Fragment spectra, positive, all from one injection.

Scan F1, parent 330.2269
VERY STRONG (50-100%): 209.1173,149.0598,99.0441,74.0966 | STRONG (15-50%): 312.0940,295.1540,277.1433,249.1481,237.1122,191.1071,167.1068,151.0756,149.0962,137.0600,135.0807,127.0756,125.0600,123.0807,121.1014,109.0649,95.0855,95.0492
Composition C17H32NO5+; not identified further. This scan alone may not settle the call. It comes off at 164 s.
Peak formulas, by exact mass: 249.1481 C15H21O3+ | 167.1068 C10H15O2+ | 151.0756 C9H11O2+ | 149.0962 C10H13O+ | 149.0598 C9H9O2+ | 137.0600 C8H9O2+ | 135.0807 C9H11O+ | 127.0756 C7H11O2+ | 125.0600 C7H9O2+ | 123.0807 C8H11O+ | 121.1014 C9H13+ | 109.0649 C7H9O+ | 99.0441 C5H7O2+ | 95.0855 C7H11+ | 95.0492 C6H7O+

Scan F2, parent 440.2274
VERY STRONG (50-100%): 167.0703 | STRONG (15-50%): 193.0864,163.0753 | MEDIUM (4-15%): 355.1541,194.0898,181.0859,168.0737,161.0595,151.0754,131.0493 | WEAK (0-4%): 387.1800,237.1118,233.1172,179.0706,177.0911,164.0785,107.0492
Tentatively 5,5'-Dimethoxysecoisolariciresinol, COc1cc(CC(CO)C(CO)Cc2cc(OC)c(O)c(OC)c2)cc(OC)c1O (C22H30O8, [M+NH4]+). Class: Dibenzylbutane lignans. It comes off at 181 s.
Peak formulas, by exact mass: 355.1541 C21H23O5+ | 193.0864 C11H13O3+ | 181.0859 C10H13O3+ | 167.0703 C9H11O3+ | 163.0753 C10H11O2+ | 161.0595 C10H9O2+ | 151.0754 C9H11O2+ | 131.0493 C9H7O+
Ranked candidates for C22H30O8 [M+NH4]+: 5,5'-Dimethoxysecoisolariciresinol, COc1cc(CC(CO)C(CO)Cc2cc(OC)c(O)c(OC)c2)cc(OC)c1O: 53% | other: 47%

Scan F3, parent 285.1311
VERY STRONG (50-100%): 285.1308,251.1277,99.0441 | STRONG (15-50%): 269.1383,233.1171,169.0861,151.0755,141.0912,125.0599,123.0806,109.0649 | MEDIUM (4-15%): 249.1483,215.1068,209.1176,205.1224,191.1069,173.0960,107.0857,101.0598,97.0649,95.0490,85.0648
Ion formula probably C12H22NaO6+. Another ion of the same compound would help confirm this. It comes off at 171 s.
Peak formulas, by exact mass: 285.1308 precursor | 209.1176 C12H17O3+ | 191.1069 C12H15O2+ | 169.0861 C9H13O3+ | 151.0755 C9H11O2+ | 141.0912 C8H13O2+ | 125.0599 C7H9O2+ | 123.0806 C8H11O+ | 109.0649 C7H9O+ | 107.0857 C8H11+ | 101.0598 C5H9O2+ | 99.0441 C5H7O2+ | 97.0649 C6H9O+ | 95.0490 C6H7O+ | 85.0648 C5H9O+

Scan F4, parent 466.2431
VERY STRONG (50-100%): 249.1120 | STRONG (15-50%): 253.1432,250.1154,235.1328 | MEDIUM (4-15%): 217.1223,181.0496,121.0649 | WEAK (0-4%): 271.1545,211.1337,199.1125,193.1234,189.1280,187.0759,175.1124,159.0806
Ion formula probably C24H36NO8+. It comes off at 169 s.
Peak formulas, by exact mass: 253.1432 C14H21O4+ | 249.1120 C14H17O4+ | 235.1328 C14H19O3+ | 217.1223 C14H17O2+ | 181.0496 C9H9O4+ | 121.0649 C8H9O+

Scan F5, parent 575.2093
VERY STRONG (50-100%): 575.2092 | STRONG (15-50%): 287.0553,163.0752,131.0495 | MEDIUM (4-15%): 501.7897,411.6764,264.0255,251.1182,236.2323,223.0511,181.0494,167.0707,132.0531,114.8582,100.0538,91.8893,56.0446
Ion formula probably C27H36NaO12+. This scan alone may not settle the call. It comes off at 166 s.
Peak formulas, by exact mass: 575.2092 precursor | 287.0553 C15H11O6+ | 181.0494 C9H9O4+ | 167.0707 C9H11O3+ | 163.0752 C10H11O2+ | 131.0495 C9H7O+

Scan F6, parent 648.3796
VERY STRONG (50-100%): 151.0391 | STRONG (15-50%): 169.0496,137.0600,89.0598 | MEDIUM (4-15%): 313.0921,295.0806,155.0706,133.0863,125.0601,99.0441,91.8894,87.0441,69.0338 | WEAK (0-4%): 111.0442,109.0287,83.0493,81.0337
By mass alone: 169.0496 C8H9O4+, 137.0600 C8H9O2+, 133.0863 C6H13O3+, 99.0441 C5H7O2+, 89.0598 C4H9O2+, 87.0441 C4H7O2+. Often a marker: 89.0598 (polyethylene glycol unit); isomers are possible. Formula: undetermined. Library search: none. It comes off at 167 s.

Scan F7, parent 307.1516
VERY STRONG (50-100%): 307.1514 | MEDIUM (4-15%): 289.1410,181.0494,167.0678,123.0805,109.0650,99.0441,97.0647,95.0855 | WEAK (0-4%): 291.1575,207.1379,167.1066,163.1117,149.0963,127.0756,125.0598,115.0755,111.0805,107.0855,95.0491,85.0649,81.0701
Ion C15H24NaO5+, likely [M+Na]+ of C15H24O5; structure open. It comes off at 170 s.
Peak formulas, by exact mass: 307.1514 precursor | 289.1410 C15H22NaO4+ | 207.1379 C13H19O2+ | 181.0494 C9H9O4+ | 167.1066 C10H15O2+ | 167.0678 C7H12NaO3+ | 163.1117 C11H15O+ | 149.0963 C10H13O+ | 127.0756 C7H11O2+ | 125.0598 C7H9O2+ | 123.0805 C8H11O+ | 115.0755 C6H11O2+ | 111.0805 C7H11O+ | 109.0650 C7H9O+ | 107.0855 C8H11+ | 99.0441 C5H7O2+ | 97.0647 C6H9O+ | 95.0855 C7H11+ | 95.0491 C6H7O+ | 85.0649 C5H9O+ | 81.0701 C6H9+

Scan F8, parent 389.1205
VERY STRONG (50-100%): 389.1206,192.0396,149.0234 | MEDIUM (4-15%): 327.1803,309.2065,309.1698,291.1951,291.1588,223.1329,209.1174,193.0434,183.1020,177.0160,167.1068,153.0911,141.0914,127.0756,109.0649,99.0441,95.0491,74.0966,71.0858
Ion C18H22NaO8+, likely [M+Na]+ of C18H22O8; structure open. It comes off at 165 s.
Peak formulas, by exact mass: 389.1206 precursor | 223.1329 C13H19O3+ | 209.1174 C12H17O3+ | 192.0396 C8H9NaO4+• | 183.1020 C10H15O3+ | 177.0160 C7H6NaO4+ | 167.1068 C10H15O2+ | 153.0911 C9H13O2+ | 149.0234 C8H5O3+ | 141.0914 C8H13O2+ | 127.0756 C7H11O2+ | 109.0649 C7H9O+ | 99.0441 C5H7O2+ | 95.0491 C6H7O+ | 71.0858 C5H11+

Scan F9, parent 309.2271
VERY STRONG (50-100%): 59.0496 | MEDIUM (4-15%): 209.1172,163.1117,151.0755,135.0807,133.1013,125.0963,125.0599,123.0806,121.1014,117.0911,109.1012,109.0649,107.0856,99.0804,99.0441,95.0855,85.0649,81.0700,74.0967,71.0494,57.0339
Ion C15H33O6+, likely [M+H]+ of C15H32O6; structure open. It comes off at 186 s.
Peak formulas, by exact mass: 163.1117 C11H15O+ | 151.0755 C9H11O2+ | 135.0807 C9H11O+ | 133.1013 C10H13+ | 125.0963 C8H13O+ | 125.0599 C7H9O2+ | 123.0806 C8H11O+ | 121.1014 C9H13+ | 117.0911 C6H13O2+ | 109.1012 C8H13+ | 109.0649 C7H9O+ | 107.0856 C8H11+ | 99.0804 C6H11O+ | 99.0441 C5H7O2+ | 95.0855 C7H11+ | 85.0649 C5H9O+ | 81.0700 C6H9+ | 71.0494 C4H7O+ | 59.0496 C3H7O+ | 57.0339 C3H5O+
Ranked candidates for C15H32O6 [M+H]+: PPG (5), CC(O)COC(C)COC(C)COC(C)COC(C)CO: 14% | CC(O)COCC(C)OC(C)COCC(C)OC(C)CO: 5% | CC(O)COC(C)COCC(C)OCC(C)OCC(C)O: 5% | other: 76%

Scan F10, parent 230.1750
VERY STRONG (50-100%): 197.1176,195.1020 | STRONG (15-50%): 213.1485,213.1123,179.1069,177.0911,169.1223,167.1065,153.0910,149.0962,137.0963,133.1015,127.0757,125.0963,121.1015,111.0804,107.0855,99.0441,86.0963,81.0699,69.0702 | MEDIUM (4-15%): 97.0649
Ion formula probably C12H24NO3+. It comes off at 160 s.
Peak formulas, by exact mass: 213.1485 C12H21O3+ | 169.1223 C10H17O2+ | 167.1065 C10H15O2+ | 153.0910 C9H13O2+ | 149.0962 C10H13O+ | 137.0963 C9H13O+ | 133.1015 C10H13+ | 127.0757 C7H11O2+ | 125.0963 C8H13O+ | 121.1015 C9H13+ | 111.0804 C7H11O+ | 107.0855 C8H11+ | 99.0441 C5H7O2+ | 97.0649 C6H9O+ | 81.0699 C6H9+ | 69.0702 C5H9+

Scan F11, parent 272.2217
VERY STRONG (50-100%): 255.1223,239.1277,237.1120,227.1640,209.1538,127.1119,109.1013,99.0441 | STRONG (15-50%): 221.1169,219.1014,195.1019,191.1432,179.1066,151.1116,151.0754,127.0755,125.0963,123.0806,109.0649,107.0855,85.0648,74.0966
Composition C15H30NO3+; not identified further. It comes off at 172 s.
Peak formulas, by exact mass: 227.1640 C13H23O3+ | 209.1538 C13H21O2+ | 191.1432 C13H19O+ | 127.1119 C8H15O+ | 127.0755 C7H11O2+ | 125.0963 C8H13O+ | 123.0806 C8H11O+ | 109.1013 C8H13+ | 109.0649 C7H9O+ | 107.0855 C8H11+ | 99.0441 C5H7O2+ | 85.0648 C5H9O+

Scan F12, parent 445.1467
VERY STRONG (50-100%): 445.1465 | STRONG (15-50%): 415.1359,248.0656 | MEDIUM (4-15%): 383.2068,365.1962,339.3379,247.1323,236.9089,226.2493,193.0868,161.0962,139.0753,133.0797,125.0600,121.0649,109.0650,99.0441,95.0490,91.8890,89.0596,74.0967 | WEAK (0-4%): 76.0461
Ion formula probably C21H26NaO9+. It comes off at 165 s.
Peak formulas, by exact mass: 445.1465 precursor | 415.1359 C20H24NaO8+ | 248.0656 C11H13NaO5+• | 247.1323 C15H19O3+ | 193.0868 C11H13O3+ | 161.0962 C11H13O+ | 139.0753 C8H11O2+ | 125.0600 C7H9O2+ | 121.0649 C8H9O+ | 109.0650 C7H9O+ | 99.0441 C5H7O2+ | 95.0490 C6H7O+ | 89.0596 C4H9O2+

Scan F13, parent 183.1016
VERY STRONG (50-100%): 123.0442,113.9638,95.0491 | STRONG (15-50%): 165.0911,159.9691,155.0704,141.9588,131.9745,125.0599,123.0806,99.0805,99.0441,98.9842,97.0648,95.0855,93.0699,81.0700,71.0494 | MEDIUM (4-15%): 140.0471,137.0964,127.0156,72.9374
Ion C10H15O3+, likely [M+H]+ of C10H14O3; structure open. It comes off at 182 s.
Peak formulas, by exact mass: 165.0911 C10H13O2+ | 155.0704 C8H11O3+ | 140.0471 C7H8O3+• | 137.0964 C9H13O+ | 125.0599 C7H9O2+ | 123.0806 C8H11O+ | 123.0442 C7H7O2+ | 99.0805 C6H11O+ | 99.0441 C5H7O2+ | 97.0648 C6H9O+ | 95.0855 C7H11+ | 95.0491 C6H7O+ | 93.0699 C7H9+ | 81.0700 C6H9+ | 71.0494 C4H7O+

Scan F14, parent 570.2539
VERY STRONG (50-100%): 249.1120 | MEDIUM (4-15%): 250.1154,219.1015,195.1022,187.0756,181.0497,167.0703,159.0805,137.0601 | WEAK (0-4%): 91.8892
Ion C27H40NO12+, likely [M+NH4]+ of C27H36O12; structure open. Class: Lignan glycosides. It comes off at 182 s.
Peak formulas, by exact mass: 249.1120 C14H17O4+ | 219.1015 C13H15O3+ | 195.1022 C11H15O3+ | 187.0756 C12H11O2+ | 181.0497 C9H9O4+ | 167.0703 C9H11O3+ | 159.0805 C11H11O+ | 137.0601 C8H9O2+
Ranked candidates for C27H36O12 [M+NH4]+: Lyoniside, COc1cc(C2c3c(cc(OC)c(O)c3OC)CC(CO)C2COC2OCC(O)C(O)C2O)cc(OC)c1O: 30% | other: 70%

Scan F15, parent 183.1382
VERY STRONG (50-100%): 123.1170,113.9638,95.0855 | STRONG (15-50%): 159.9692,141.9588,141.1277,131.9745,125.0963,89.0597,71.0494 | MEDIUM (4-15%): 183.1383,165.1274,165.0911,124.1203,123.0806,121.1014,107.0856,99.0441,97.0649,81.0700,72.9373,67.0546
Ion C11H19O2+, likely [M+H]+ of C11H18O2; structure open. It comes off at 171 s.
Peak formulas, by exact mass: 183.1383 precursor | 165.1274 C11H17O+ | 141.1277 C9H17O+ | 125.0963 C8H13O+ | 123.1170 C9H15+ | 123.0806 C8H11O+ | 121.1014 C9H13+ | 107.0856 C8H11+ | 99.0441 C5H7O2+ | 97.0649 C6H9O+ | 95.0855 C7H11+ | 81.0700 C6H9+ | 71.0494 C4H7O+ | 67.0546 C5H7+

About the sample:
Source: Homo sapiens
Mass spectrometer: Q Exactive
Study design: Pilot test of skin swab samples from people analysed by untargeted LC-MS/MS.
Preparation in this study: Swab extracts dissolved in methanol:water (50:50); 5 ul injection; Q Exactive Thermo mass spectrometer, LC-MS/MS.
Run details: method: Q Exactive, LC-MS/MS; material: skin swab; extract: methanol:water (50:50)
Title: CMI Loreal pilot swab samples test
MassIVE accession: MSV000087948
